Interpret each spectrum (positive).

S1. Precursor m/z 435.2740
strong (>30%): 399.251 [C25H35O4+] 435.272 [C25H39O6+ precursor]
medium (5-30%): 351.229 [C24H31O2+] 400.253 417.261 [C25H37O5+] 418.265
weak (<5%): 273.219 [C19H29O+] 352.233 381.240 390.121 394.101 394.141 394.185 395.174 397.155 398.099 401.253 417.135 417.178 419.273 427.235 432.838
-> Tentative composition C25H39O6+. Elutes at 4.1 min.

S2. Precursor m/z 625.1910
strong (>30%): 102.034 121.065 [C8H9O+] 391.082 483.145 493.129 511.140
medium (5-30%): 135.044 [C8H7O2+] 165.054 [C9H9O3+] 189.056 [C11H9O3+] 347.093 363.087 [C21H15O6+] 365.104 373.071 [C22H13O6+] 392.086 465.133 469.129 [C21H25O12+] 484.152 494.132 499.139 512.144 529.153 [C30H25O9+] 547.159 [C30H27O10+]
-> Tentative composition C32H33O13+. Elutes at 7.8 min.

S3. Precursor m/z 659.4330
strong (>30%): 232.129 [C9H18N3O4+] 659.436 [C36H59N4O7+ precursor]
medium (5-30%): 214.118 [C9H16N3O3+] 215.101 [C9H15N2O4+] 233.131 301.251 362.304 400.320 410.302 428.315 429.318 453.234 [C21H33N4O7+] 513.368 529.363 533.295 [C27H41N4O7+] 641.427 [C36H57N4O6+] 642.414 [C36H56N3O7+] 642.433 643.415
weak (<5%): 382.309 454.235 624.401 [C36H54N3O6+]
-> C36H59N4O7+; most likely C36H58N4O7 as [M+H]+. No structure assigned. This scan alone may not settle the call. Elutes at 9.2 min.
Candidates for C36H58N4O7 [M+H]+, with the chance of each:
Fusaristatin A, C=C1NC(=O)C(C)C(CCC(C)C(=O)C=CC(C)=CCCC(C)CCCCCC)OC(=O)C(CCC(N)=O)NC(=O)C(C)CNC1=O 17%
none of these 83%

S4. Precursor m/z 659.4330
strong (>30%): 232.129 [C9H18N3O4+]
medium (5-30%): 103.087 [C4H11N2O+] 111.020 [C4H3N2O2+] 130.050 [C5H8NO3+] 147.076 [C5H11N2O3+] 183.077 [C8H11N2O3+] 191.180 [C14H23+] 212.130 [C11H18NO3+] 214.119 [C9H16N3O3+] 215.102 [C9H15N2O4+] 217.196 [C16H25+] 233.131 283.242 [C21H31+] 301.254 [C21H33O+] 302.257 325.177 357.278 382.310 400.320 401.323 428.315 659.439 [C36H59N4O7+ precursor]
-> C36H59N4O7+; most likely C36H58N4O7 as [M+H]+. No structure assigned. Elutes at 9.2 min.
Candidates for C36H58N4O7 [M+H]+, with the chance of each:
Fusaristatin A, C=C1NC(=O)C(C)C(CCC(C)C(=O)C=CC(C)=CCCC(C)CCCCCC)OC(=O)C(CCC(N)=O)NC(=O)C(C)CNC1=O 20%
none of these 80%

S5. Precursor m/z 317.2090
strong (>30%): 105.068 [C8H9+] 107.085 [C8H11+] 109.100 [C8H13+] 119.084 [C9H11+] 121.100 [C9H13+] 131.085 [C10H11+] 135.081 [C9H11O+] 137.096 [C9H13O+] 145.101 [C11H13+] 147.116 [C11H15+] 157.100 [C12H13+] 159.078 163.074 [C10H11O2+] 173.095 [C12H13O+] 183.114 185.095 [C13H13O+] 187.111 [C13H15O+] 211.108 229.121 [C15H17O2+]
medium (5-30%): 109.063 [C7H9O+] 149.095 [C10H13O+] 197.130 [C15H17+]
-> C20H29O3+; most likely C20H28O3 as [M+H]+. No structure assigned. Elutes at 9.3 min.

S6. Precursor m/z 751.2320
strong (>30%): 673.189 [C36H33O13+] 691.199 [C36H35O14+] 692.202
medium (5-30%): 631.178 [C34H31O12+] 632.182 674.192 693.204 733.209 [C38H37O15+] 734.212
weak (<5%): 511.135 571.157 675.195 694.208 735.214
-> Likely CC(=O)OCC12Oc3c(-c4ccc(O)c5c4OC4(COC(C)=O)C(C(=O)CC(C)C4OC(C)=O)C5=O)ccc(O)c3C(=O)C1C(=O)CC(C)C2OC(C)=O or a close isomer (C38H38O16, [M+H]+). Likely class: Benzopyrans. This scan alone may not settle the call. Elutes at 9.3 min.
Candidates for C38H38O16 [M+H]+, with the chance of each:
CC(=O)OCC12Oc3c(-c4ccc(O)c5c4OC4(COC(C)=O)C(C(=O)CC(C)C4OC(C)=O)C5=O)ccc(O)c3C(=O)C1C(=O)CC(C)C2OC(C)=O 28%
Dicerandrol C, CC(=O)OCC12Oc3ccc(-c4ccc5c(c4O)C(=O)C4=C(O)CC(C)C(OC(C)=O)C4(COC(C)=O)O5)c(O)c3C(=O)C1=C(O)CC(C)C2OC(C)=O 8%
Phomoxanthone B, CC(=O)OCC12Oc3ccc(-c4ccc(O)c5c4OC4(COC(C)=O)C(=C(O)CC(C)C4OC(C)=O)C5=O)c(O)c3C(=O)C1=C(O)CC(C)C2OC(C)=O 6%
none of these 58%

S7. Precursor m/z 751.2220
strong (>30%): 631.177 [C34H31O12+] 632.181 673.188 [C36H33O13+] 691.198 [C36H35O14+] 751.219 [C38H39O16+ precursor]
medium (5-30%): 511.135 [C30H23O8+] 512.138 571.156 [C32H27O10+] 572.160 613.166 [C34H29O11+] 633.183 674.191 675.194 692.201
weak (<5%): 553.146 589.166 614.170 631.397 693.203
-> Likely CC(=O)OCC12Oc3c(-c4ccc(O)c5c4OC4(COC(C)=O)C(C(=O)CC(C)C4OC(C)=O)C5=O)ccc(O)c3C(=O)C1C(=O)CC(C)C2OC(C)=O or a close isomer (C38H38O16, [M+H]+). Likely class: Benzopyrans. This scan alone may not settle the call. Elutes at 9.3 min.
Candidates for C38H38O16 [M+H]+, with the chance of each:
CC(=O)OCC12Oc3c(-c4ccc(O)c5c4OC4(COC(C)=O)C(C(=O)CC(C)C4OC(C)=O)C5=O)ccc(O)c3C(=O)C1C(=O)CC(C)C2OC(C)=O 28%
Dicerandrol C, CC(=O)OCC12Oc3ccc(-c4ccc5c(c4O)C(=O)C4=C(O)CC(C)C(OC(C)=O)C4(COC(C)=O)O5)c(O)c3C(=O)C1=C(O)CC(C)C2OC(C)=O 8%
Phomoxanthone B, CC(=O)OCC12Oc3ccc(-c4ccc(O)c5c4OC4(COC(C)=O)C(=C(O)CC(C)C4OC(C)=O)C5=O)c(O)c3C(=O)C1=C(O)CC(C)C2OC(C)=O 6%
none of these 58%

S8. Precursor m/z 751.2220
strong (>30%): 691.202 [C36H35O14+] 751.223 [C38H39O16+ precursor]
medium (5-30%): 631.181 [C34H31O12+] 673.192 [C36H33O13+] 674.195 692.205 733.212 [C38H37O15+] 734.215
weak (<5%): 511.136 571.159 632.184 675.198 693.208 694.211 735.218
-> Likely CC(=O)OCC12Oc3c(-c4ccc(O)c5c4OC4(COC(C)=O)C(C(=O)CC(C)C4OC(C)=O)C5=O)ccc(O)c3C(=O)C1C(=O)CC(C)C2OC(C)=O or a close isomer (C38H38O16, [M+H]+). Likely class: Benzopyrans. This scan alone may not settle the call. Elutes at 9.4 min.
Candidates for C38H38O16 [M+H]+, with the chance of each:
CC(=O)OCC12Oc3c(-c4ccc(O)c5c4OC4(COC(C)=O)C(C(=O)CC(C)C4OC(C)=O)C5=O)ccc(O)c3C(=O)C1C(=O)CC(C)C2OC(C)=O 28%
Dicerandrol C, CC(=O)OCC12Oc3ccc(-c4ccc5c(c4O)C(=O)C4=C(O)CC(C)C(OC(C)=O)C4(COC(C)=O)O5)c(O)c3C(=O)C1=C(O)CC(C)C2OC(C)=O 8%
Phomoxanthone B, CC(=O)OCC12Oc3ccc(-c4ccc(O)c5c4OC4(COC(C)=O)C(=C(O)CC(C)C4OC(C)=O)C5=O)c(O)c3C(=O)C1=C(O)CC(C)C2OC(C)=O 6%
none of these 58%

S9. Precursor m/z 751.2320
strong (>30%): 631.179 [C34H31O12+] 632.183 673.190 [C36H33O13+] 691.200 [C36H35O14+]
medium (5-30%): 511.137 [C30H23O8+] 512.140 571.158 [C32H27O10+] 572.161 613.168 633.185 674.193 675.195 692.203 751.221 [C38H39O16+ precursor]
weak (<5%): 553.147 589.168 614.171 631.398 693.205
-> [M+H]+ of C38H38O16; a weak lead is CC(=O)OCC12Oc3c(-c4ccc(O)c5c4OC4(COC(C)=O)C(C(=O)CC(C)C4OC(C)=O)C5=O)ccc(O)c3C(=O)C1C(=O)CC(C)C2OC(C)=O or something close to it. This scan alone may not settle the call. Elutes at 9.4 min.
Candidates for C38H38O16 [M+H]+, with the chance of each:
CC(=O)OCC12Oc3c(-c4ccc(O)c5c4OC4(COC(C)=O)C(C(=O)CC(C)C4OC(C)=O)C5=O)ccc(O)c3C(=O)C1C(=O)CC(C)C2OC(C)=O 25%
Dicerandrol C, CC(=O)OCC12Oc3ccc(-c4ccc5c(c4O)C(=O)C4=C(O)CC(C)C(OC(C)=O)C4(COC(C)=O)O5)c(O)c3C(=O)C1=C(O)CC(C)C2OC(C)=O 7%
Phomoxanthone B, CC(=O)OCC12Oc3ccc(-c4ccc(O)c5c4OC4(COC(C)=O)C(=C(O)CC(C)C4OC(C)=O)C5=O)c(O)c3C(=O)C1=C(O)CC(C)C2OC(C)=O 6%
none of these 62%

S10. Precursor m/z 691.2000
strong (>30%): 391.077 [C22H15O7+] 469.125 [C28H21O7+] 483.141 [C29H23O7+] 493.125 [C30H21O7+] 511.136 [C30H23O8+] 512.139
medium (5-30%): 121.064 [C8H9O+] 135.043 [C8H7O2+] 165.053 [C9H9O3+] 189.054 [C11H9O3+] 347.087 365.099 437.136 [C28H21O5+] 441.131 [C27H21O6+] 455.147 [C28H23O6+] 465.129 [C29H21O6+] 470.128 484.144 494.128 529.145 [C30H25O9+] 571.157 [C32H27O10+] 572.160
-> Tentative composition C36H35O14+. This ion alone may not settle the call. Elutes at 9.4 min.

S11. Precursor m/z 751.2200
strong (>30%): 631.177 [C34H31O12+] 632.180 673.187 [C36H33O13+] 691.197 [C36H35O14+]
medium (5-30%): 511.135 [C30H23O8+] 512.138 571.156 [C32H27O10+] 572.159 613.166 [C34H29O11+] 633.182 674.190 675.193 692.201 751.218 [C38H39O16+ precursor]
weak (<5%): 553.145 589.165 614.169 693.202
-> Likely CC(=O)OCC12Oc3c(-c4ccc(O)c5c4OC4(COC(C)=O)C(C(=O)CC(C)C4OC(C)=O)C5=O)ccc(O)c3C(=O)C1C(=O)CC(C)C2OC(C)=O or a close isomer (C38H38O16, [M+H]+). Likely class: Benzopyrans. This scan alone may not settle the call. Elutes at 9.4 min.
Candidates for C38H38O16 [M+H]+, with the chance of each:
CC(=O)OCC12Oc3c(-c4ccc(O)c5c4OC4(COC(C)=O)C(C(=O)CC(C)C4OC(C)=O)C5=O)ccc(O)c3C(=O)C1C(=O)CC(C)C2OC(C)=O 28%
Dicerandrol C, CC(=O)OCC12Oc3ccc(-c4ccc5c(c4O)C(=O)C4=C(O)CC(C)C(OC(C)=O)C4(COC(C)=O)O5)c(O)c3C(=O)C1=C(O)CC(C)C2OC(C)=O 8%
Phomoxanthone B, CC(=O)OCC12Oc3ccc(-c4ccc(O)c5c4OC4(COC(C)=O)C(=C(O)CC(C)C4OC(C)=O)C5=O)c(O)c3C(=O)C1=C(O)CC(C)C2OC(C)=O 6%
none of these 58%

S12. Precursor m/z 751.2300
strong (>30%): 511.133 631.174 [C34H31O12+] 632.177
medium (5-30%): 483.138 493.122 512.136 529.143 [C30H25O9+] 553.142 [C32H25O9+] 571.153 [C32H27O10+] 572.157 589.164 [C32H29O11+] 613.163 [C34H29O11+] 633.180
weak (<5%): 165.052 365.097 391.076 469.122 494.126 513.139 530.146 590.166 614.167
-> Likely CC(=O)OCC12Oc3c(-c4ccc(O)c5c4OC4(COC(C)=O)C(C(=O)CC(C)C4OC(C)=O)C5=O)ccc(O)c3C(=O)C1C(=O)CC(C)C2OC(C)=O or a close isomer (C38H38O16, [M+H]+). Likely class: Benzopyrans. This scan alone may not settle the call. Elutes at 9.4 min.
Candidates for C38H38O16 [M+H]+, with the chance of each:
CC(=O)OCC12Oc3c(-c4ccc(O)c5c4OC4(COC(C)=O)C(C(=O)CC(C)C4OC(C)=O)C5=O)ccc(O)c3C(=O)C1C(=O)CC(C)C2OC(C)=O 28%
Dicerandrol C, CC(=O)OCC12Oc3ccc(-c4ccc5c(c4O)C(=O)C4=C(O)CC(C)C(OC(C)=O)C4(COC(C)=O)O5)c(O)c3C(=O)C1=C(O)CC(C)C2OC(C)=O 8%
Phomoxanthone B, CC(=O)OCC12Oc3ccc(-c4ccc(O)c5c4OC4(COC(C)=O)C(=C(O)CC(C)C4OC(C)=O)C5=O)c(O)c3C(=O)C1=C(O)CC(C)C2OC(C)=O 6%
none of these 58%

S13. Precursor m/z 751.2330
strong (>30%): 511.138 631.181 [C34H31O12+] 632.184
medium (5-30%): 483.143 493.128 512.142 529.149 571.160 [C32H27O10+] 572.163 589.170 [C32H29O11+] 613.170 633.186
weak (<5%): 165.054 365.102 391.081 469.127 [C28H21O7+] 494.132 513.144 553.149 590.172 614.172 751.224 [C38H39O16+ precursor]
-> [M+H]+ of C38H38O16; a weak lead is CC(=O)OCC12Oc3c(-c4ccc(O)c5c4OC4(COC(C)=O)C(C(=O)CC(C)C4OC(C)=O)C5=O)ccc(O)c3C(=O)C1C(=O)CC(C)C2OC(C)=O or something close to it. Likely class: Benzopyrans. This scan alone may not settle the call. Elutes at 9.4 min.
Candidates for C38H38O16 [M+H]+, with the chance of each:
CC(=O)OCC12Oc3c(-c4ccc(O)c5c4OC4(COC(C)=O)C(C(=O)CC(C)C4OC(C)=O)C5=O)ccc(O)c3C(=O)C1C(=O)CC(C)C2OC(C)=O 28%
Dicerandrol C, CC(=O)OCC12Oc3ccc(-c4ccc5c(c4O)C(=O)C4=C(O)CC(C)C(OC(C)=O)C4(COC(C)=O)O5)c(O)c3C(=O)C1=C(O)CC(C)C2OC(C)=O 8%
Phomoxanthone B, CC(=O)OCC12Oc3ccc(-c4ccc(O)c5c4OC4(COC(C)=O)C(=C(O)CC(C)C4OC(C)=O)C5=O)c(O)c3C(=O)C1=C(O)CC(C)C2OC(C)=O 6%
none of these 58%

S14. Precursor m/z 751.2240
strong (>30%): 493.127 [C30H21O7+] 511.138 512.141 631.179 [C34H31O12+]
medium (5-30%): 121.065 [C8H9O+] 135.043 [C8H7O2+] 165.054 [C9H9O3+] 365.101 [C21H17O6+] 391.079 465.132 [C29H21O6+] 469.127 [C28H21O7+] 483.142 [C29H23O7+] 484.145 494.130 513.144 529.148 553.147 [C32H25O9+] 571.159 [C32H27O10+] 572.162 613.167 [C34H29O11+] 632.183 633.186
-> Likely CC(=O)OCC12Oc3c(-c4ccc(O)c5c4OC4(COC(C)=O)C(C(=O)CC(C)C4OC(C)=O)C5=O)ccc(O)c3C(=O)C1C(=O)CC(C)C2OC(C)=O or a close isomer (C38H38O16, [M+H]+). Likely class: Benzopyrans. Elutes at 9.4 min.
Candidates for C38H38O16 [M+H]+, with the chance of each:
CC(=O)OCC12Oc3c(-c4ccc(O)c5c4OC4(COC(C)=O)C(C(=O)CC(C)C4OC(C)=O)C5=O)ccc(O)c3C(=O)C1C(=O)CC(C)C2OC(C)=O 31%
Dicerandrol C, CC(=O)OCC12Oc3ccc(-c4ccc5c(c4O)C(=O)C4=C(O)CC(C)C(OC(C)=O)C4(COC(C)=O)O5)c(O)c3C(=O)C1=C(O)CC(C)C2OC(C)=O 8%
Phomoxanthone B, CC(=O)OCC12Oc3ccc(-c4ccc(O)c5c4OC4(COC(C)=O)C(=C(O)CC(C)C4OC(C)=O)C5=O)c(O)c3C(=O)C1=C(O)CC(C)C2OC(C)=O 7%
none of these 54%

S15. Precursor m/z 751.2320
strong (>30%): 493.124 [C30H21O7+] 511.135 [C30H23O8+] 512.139 631.176 [C34H31O12+]
medium (5-30%): 121.063 [C8H9O+] 135.043 [C8H7O2+] 165.053 [C9H9O3+] 365.099 391.077 465.130 [C29H21O6+] 469.124 [C28H21O7+] 483.140 [C29H23O7+] 484.142 494.128 513.141 529.145 [C30H25O9+] 553.145 [C32H25O9+] 571.156 [C32H27O10+] 572.158 632.180 633.183 709.208 [C36H37O15+]
-> [M+H]+ of C38H38O16; a weak lead is CC(=O)OCC12Oc3c(-c4ccc(O)c5c4OC4(COC(C)=O)C(C(=O)CC(C)C4OC(C)=O)C5=O)ccc(O)c3C(=O)C1C(=O)CC(C)C2OC(C)=O or something close to it. Likely class: Benzopyrans. This scan alone may not settle the call. Elutes at 9.4 min.
Candidates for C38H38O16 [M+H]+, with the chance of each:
CC(=O)OCC12Oc3c(-c4ccc(O)c5c4OC4(COC(C)=O)C(C(=O)CC(C)C4OC(C)=O)C5=O)ccc(O)c3C(=O)C1C(=O)CC(C)C2OC(C)=O 25%
Dicerandrol C, CC(=O)OCC12Oc3ccc(-c4ccc5c(c4O)C(=O)C4=C(O)CC(C)C(OC(C)=O)C4(COC(C)=O)O5)c(O)c3C(=O)C1=C(O)CC(C)C2OC(C)=O 7%
Phomoxanthone B, CC(=O)OCC12Oc3ccc(-c4ccc(O)c5c4OC4(COC(C)=O)C(=C(O)CC(C)C4OC(C)=O)C5=O)c(O)c3C(=O)C1=C(O)CC(C)C2OC(C)=O 6%
none of these 62%

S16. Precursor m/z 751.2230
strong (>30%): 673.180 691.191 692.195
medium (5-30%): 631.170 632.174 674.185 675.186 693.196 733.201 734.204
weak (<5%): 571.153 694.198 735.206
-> The ion is C38H39O16+. This scan alone may not settle the call. Elutes at 9.4 min.

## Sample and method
Organism listed for the study: Fungi
Instrument: Xevo G2-S QTof
Study design: Fungal isolates from the Brazilian Amazon, obtained from different sources, were cultured on solid medium and extracted for untargeted metabolomics. Each isolate is profiled once, so the design is a survey without defined comparison groups.
Material: fungal culture
Medium: solid medium
Extract: ethyl acetate (100%)
Method: Xevo G2-S QTof, ESI positive, reverse phase C18
Dataset: Fungi from Brazilian amazon - MMSRG
